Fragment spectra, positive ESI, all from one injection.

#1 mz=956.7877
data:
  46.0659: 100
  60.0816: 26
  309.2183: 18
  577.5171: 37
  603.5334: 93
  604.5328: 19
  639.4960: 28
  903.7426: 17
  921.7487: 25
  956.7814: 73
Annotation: Mass differences fit H2O + NH3 to 921.7487.

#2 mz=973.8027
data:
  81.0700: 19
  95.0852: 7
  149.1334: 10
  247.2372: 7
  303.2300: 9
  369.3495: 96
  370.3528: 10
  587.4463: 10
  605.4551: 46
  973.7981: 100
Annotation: Low-mass fragments fit 95.0852 C7H11+, 81.0700 C6H9+.

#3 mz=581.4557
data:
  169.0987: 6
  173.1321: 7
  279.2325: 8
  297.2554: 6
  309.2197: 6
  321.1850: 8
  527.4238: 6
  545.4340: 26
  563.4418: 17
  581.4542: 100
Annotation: Composition C38H61O4+; not identified further.

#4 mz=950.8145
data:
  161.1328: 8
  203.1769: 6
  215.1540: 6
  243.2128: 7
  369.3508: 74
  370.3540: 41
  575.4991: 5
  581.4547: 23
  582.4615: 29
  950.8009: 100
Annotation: Tentative composition C61H108NO6+.
Assigned peaks: 161.1328 C12H17+; 369.3508 C27H45+; 581.4547 C38H61O4+; 582.4615 C38H62O4+•

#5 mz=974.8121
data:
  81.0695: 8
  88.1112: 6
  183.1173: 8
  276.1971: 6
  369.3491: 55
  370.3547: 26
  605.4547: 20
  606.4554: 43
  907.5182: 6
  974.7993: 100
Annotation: Low-mass fragments fit 81.0695 C6H9+.

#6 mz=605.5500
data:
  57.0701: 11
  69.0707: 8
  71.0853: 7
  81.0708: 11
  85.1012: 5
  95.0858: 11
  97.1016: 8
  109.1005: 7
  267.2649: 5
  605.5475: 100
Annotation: Tentative composition C39H73O4+.

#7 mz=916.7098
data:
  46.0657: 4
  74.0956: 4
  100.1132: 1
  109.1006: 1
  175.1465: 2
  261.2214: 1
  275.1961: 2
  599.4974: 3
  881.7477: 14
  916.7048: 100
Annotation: Low-mass fragments fit 109.1006 C8H13+, 46.0657 C2H8N+.

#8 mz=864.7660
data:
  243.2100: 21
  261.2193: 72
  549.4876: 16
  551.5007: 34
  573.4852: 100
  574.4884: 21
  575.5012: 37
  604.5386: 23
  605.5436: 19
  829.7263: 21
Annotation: Composition C53H102NO7+; not identified further.

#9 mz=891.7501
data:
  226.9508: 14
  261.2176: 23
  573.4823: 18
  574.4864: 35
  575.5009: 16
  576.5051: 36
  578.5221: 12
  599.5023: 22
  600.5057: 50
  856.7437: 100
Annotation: Tentative composition C50H104N2O8P+.

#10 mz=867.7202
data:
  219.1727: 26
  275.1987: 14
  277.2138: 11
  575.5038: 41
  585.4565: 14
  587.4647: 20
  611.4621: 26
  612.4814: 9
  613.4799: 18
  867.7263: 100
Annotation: No confident match or formula.

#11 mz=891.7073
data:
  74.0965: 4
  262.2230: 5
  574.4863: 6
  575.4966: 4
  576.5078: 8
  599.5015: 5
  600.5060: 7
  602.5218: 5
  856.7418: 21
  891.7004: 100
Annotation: Low-mass fragments fit 74.0965 C4H12N+.

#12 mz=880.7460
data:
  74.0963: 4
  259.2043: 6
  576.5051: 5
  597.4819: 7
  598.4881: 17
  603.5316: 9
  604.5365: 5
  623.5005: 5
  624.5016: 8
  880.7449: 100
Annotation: Low-mass fragments fit 74.0963 C4H12N+.

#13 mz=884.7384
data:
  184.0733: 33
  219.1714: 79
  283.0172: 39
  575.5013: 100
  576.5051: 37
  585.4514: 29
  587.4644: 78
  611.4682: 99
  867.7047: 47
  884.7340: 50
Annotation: No annotation.

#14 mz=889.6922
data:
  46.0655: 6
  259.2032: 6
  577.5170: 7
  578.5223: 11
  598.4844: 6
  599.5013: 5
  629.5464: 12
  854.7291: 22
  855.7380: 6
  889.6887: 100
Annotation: Low-mass fragments fit 46.0655 C2H8N+.

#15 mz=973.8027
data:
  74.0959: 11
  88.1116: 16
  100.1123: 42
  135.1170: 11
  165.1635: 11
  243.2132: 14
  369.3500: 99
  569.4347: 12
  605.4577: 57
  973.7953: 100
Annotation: Low-mass fragments fit 165.1635 C12H21+, 135.1170 C10H15+, 100.1123 C6H14N+, 88.1116 C5H14N+, 74.0959 C4H12N+.

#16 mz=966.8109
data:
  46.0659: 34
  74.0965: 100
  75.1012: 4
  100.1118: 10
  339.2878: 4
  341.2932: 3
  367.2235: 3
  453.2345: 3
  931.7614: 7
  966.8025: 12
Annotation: Low-mass fragments fit 100.1118 C6H14N+, 74.0965 C4H12N+.

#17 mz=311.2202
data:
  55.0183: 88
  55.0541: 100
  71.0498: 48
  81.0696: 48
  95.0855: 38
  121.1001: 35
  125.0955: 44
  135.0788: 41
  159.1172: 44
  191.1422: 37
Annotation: Tentative composition C18H31O4+. (p = 0.80).
Assigned peaks: 55.0183 C3H3O+; 55.0541 C4H7+; 71.0498 C4H7O+; 81.0696 C6H9+; 95.0855 C7H11+; 121.1001 C9H13+; 125.0955 C8H13O+; 159.1172 C12H15+; 191.1422 C13H19O+

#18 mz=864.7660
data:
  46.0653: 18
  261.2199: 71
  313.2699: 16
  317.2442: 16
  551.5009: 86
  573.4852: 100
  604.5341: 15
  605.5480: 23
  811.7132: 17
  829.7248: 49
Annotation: Composition C53H102NO7+; not identified further. (p = 0.98).
Assigned peaks: 261.2199 C18H29O+; 551.5009 C35H67O4+; 605.5480 C39H73O4+; 811.7132 C53H95O5+ (2 H2O + NH3 lost); 829.7248 C53H97O6+ (H2O + NH3 lost)

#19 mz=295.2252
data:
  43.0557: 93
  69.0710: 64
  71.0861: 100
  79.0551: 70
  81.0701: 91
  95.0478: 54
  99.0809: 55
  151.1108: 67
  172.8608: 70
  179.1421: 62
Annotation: Low-mass fragments fit 99.0809 C6H11O+, 81.0701 C6H9+.

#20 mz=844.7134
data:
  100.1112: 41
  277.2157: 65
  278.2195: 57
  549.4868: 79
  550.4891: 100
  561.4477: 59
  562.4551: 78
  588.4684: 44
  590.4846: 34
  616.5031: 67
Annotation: Low-mass fragments fit 100.1112 C6H14N+.

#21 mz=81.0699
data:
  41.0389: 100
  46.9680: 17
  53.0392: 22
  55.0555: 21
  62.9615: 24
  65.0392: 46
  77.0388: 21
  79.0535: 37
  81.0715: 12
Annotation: Tentative composition C6H9+. May be an in-source fragment. (p = 0.90).
Assigned peaks: 41.0389 C3H5+ (C3H4 lost); 53.0392 C4H5+ (C2H4 lost); 65.0392 C5H5+ (CH4 lost)

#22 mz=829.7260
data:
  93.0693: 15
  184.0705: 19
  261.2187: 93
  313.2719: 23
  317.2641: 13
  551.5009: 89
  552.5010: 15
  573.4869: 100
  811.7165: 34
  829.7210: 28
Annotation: Mass differences fit H2O to 811.7165. Low-mass fragments fit 93.0693 C7H9+.

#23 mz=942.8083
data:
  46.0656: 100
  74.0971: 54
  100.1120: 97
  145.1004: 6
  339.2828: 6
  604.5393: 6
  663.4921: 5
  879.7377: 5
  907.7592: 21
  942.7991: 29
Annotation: Low-mass fragments fit 145.1004 C11H13+, 100.1120 C6H14N+, 46.0656 C2H8N+.

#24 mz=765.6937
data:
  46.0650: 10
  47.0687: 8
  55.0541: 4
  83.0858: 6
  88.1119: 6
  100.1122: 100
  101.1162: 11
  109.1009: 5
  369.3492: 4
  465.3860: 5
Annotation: Low-mass fragments fit 100.1122 C6H14N+, 88.1119 C5H14N+, 83.0858 C6H11+, 46.0650 C2H8N+.

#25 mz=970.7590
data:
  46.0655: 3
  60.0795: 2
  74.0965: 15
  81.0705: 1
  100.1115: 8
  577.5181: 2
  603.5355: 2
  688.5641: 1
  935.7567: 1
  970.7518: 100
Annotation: Low-mass fragments fit 100.1115 C6H14N+, 74.0965 C4H12N+, 46.0655 C2H8N+.

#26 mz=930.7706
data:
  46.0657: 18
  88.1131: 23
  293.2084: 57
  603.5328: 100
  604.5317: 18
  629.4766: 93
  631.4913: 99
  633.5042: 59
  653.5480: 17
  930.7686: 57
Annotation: Low-mass fragments fit 46.0657 C2H8N+.

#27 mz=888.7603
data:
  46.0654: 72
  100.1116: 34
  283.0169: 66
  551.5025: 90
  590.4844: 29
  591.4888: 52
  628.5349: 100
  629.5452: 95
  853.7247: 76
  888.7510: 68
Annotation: Mass differences fit H2O + NH3 to 853.7247. Low-mass fragments fit 100.1116 C6H14N+, 46.0654 C2H8N+.

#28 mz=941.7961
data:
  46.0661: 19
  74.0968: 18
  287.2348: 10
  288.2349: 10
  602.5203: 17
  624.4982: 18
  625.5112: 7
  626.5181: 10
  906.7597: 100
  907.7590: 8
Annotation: Mass differences fit H2O + NH3 to 906.7597. Low-mass fragments fit 74.0968 C4H12N+.

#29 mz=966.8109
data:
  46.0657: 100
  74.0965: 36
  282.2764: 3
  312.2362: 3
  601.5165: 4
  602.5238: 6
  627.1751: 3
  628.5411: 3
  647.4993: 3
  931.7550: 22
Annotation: Low-mass fragments fit 74.0965 C4H12N+, 46.0657 C2H8N+.

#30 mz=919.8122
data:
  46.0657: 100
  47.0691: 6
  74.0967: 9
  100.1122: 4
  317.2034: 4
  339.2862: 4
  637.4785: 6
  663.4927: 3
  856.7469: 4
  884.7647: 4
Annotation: Low-mass fragments fit 74.0967 C4H12N+, 46.0657 C2H8N+.

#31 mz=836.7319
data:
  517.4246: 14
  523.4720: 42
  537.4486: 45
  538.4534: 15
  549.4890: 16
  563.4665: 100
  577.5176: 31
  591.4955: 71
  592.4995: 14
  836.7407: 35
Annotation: Tentative composition C51H98NO7+.
Assigned peaks: 523.4720 C33H63O4+; 537.4486 C33H61O5+; 563.4665 C35H63O5+; 577.5176 C37H69O4+; 591.4955 C37H67O5+; 836.7407 C51H98NO7+ precursor

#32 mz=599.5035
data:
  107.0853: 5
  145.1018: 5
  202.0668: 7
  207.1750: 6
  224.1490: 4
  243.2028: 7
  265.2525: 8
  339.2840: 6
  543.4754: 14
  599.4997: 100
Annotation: Tentative composition C39H67O4+.

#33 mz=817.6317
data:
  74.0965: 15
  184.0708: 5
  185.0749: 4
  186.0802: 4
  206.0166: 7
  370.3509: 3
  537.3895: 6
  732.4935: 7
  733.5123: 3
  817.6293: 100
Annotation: Low-mass fragments fit 74.0965 C4H12N+.

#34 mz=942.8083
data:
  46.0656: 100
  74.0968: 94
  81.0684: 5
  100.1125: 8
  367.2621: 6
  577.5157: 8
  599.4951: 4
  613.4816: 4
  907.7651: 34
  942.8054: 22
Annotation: Low-mass fragments fit 100.1125 C6H14N+, 74.0968 C4H12N+, 46.0656 C2H8N+.

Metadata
Organism or sample type: Homo sapiens
MS platform: 6545 Q-TOF LC/MS
Title: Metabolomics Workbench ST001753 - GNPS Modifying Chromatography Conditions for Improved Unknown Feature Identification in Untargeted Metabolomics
Tags: GNPS
Accession: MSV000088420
